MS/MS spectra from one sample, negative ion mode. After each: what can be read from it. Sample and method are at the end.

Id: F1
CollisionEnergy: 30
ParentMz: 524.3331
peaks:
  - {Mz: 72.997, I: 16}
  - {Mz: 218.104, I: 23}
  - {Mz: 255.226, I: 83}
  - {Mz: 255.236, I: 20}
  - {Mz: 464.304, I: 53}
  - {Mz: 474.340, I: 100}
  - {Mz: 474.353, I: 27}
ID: Ion formula probably C25H51NO8P-. This ion alone may not settle the call. It comes off at 2.8 min.

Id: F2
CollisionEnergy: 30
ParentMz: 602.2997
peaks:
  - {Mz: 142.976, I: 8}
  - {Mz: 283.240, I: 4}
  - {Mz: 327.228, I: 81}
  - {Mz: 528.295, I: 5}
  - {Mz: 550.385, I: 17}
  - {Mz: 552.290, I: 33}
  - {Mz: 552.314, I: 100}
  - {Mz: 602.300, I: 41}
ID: Ion formula probably C30H50ClNO7P-. It comes off at 2.9 min.

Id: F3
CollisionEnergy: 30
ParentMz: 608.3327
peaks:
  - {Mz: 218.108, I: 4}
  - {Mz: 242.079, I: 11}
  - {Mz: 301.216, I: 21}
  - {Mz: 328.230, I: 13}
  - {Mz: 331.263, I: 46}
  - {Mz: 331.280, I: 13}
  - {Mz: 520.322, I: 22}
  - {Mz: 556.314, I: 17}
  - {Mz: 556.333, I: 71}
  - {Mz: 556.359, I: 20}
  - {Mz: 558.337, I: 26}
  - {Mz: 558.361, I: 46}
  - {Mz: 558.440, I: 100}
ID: Ion formula probably C32H51NO8P-. This ion alone may not settle the call. It comes off at 2.9 min.

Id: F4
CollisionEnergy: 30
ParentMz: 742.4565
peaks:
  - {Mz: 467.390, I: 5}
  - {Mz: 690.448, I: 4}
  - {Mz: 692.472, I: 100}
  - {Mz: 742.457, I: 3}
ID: Ion formula probably C40H70ClNO7P-. It comes off at 2.9 min.

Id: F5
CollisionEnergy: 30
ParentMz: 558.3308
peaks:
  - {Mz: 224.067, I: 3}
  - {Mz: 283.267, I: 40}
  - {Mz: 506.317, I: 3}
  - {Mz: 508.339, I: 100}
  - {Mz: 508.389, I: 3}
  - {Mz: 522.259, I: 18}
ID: Tentatively the lipid LPC 18:0 (C26H54NO7P, [M+Cl]-). It comes off at 2.9 min.

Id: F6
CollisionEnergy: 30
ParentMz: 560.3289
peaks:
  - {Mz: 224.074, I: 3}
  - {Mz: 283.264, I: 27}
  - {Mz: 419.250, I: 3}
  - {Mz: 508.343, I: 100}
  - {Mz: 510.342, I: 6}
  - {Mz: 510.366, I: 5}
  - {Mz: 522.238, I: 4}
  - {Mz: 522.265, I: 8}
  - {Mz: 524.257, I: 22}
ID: Ion formula probably C26H54ClNO7P-. The selected precursor is its M+2 isotope peak. It comes off at 2.9 min.

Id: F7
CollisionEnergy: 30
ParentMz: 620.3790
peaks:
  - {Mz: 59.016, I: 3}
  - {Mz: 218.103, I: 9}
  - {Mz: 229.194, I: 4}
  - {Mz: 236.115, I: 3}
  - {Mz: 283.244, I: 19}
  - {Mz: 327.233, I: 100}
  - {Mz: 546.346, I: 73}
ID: Tentative formulas, best first: C27H59NO12P- 0.50; C34H54NO9- 0.27; C27H58NO14- 0.19. It comes off at 2.9 min.

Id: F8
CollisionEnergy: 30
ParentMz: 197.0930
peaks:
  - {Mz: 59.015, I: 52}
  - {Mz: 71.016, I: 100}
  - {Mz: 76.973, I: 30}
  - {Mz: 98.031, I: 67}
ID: Ion formula probably C9H13N2O3-. A better scan would help confirm this. Some main peaks are unassigned, so the spectrum may be mixed. The spectrum may be mixed. It comes off at 2.9 min.

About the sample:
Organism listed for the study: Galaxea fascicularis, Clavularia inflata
Acquired on: ABI Sciex 6600 TripleTOF
Run details: time: 72 h; treatment: control (27 °C); method: HILIC, negative mode; material: whole coral holobiont; chromatography: HILIC; ACQUITY UPLC BEH Amide (100 x 2.1mm,1.7um)
Project: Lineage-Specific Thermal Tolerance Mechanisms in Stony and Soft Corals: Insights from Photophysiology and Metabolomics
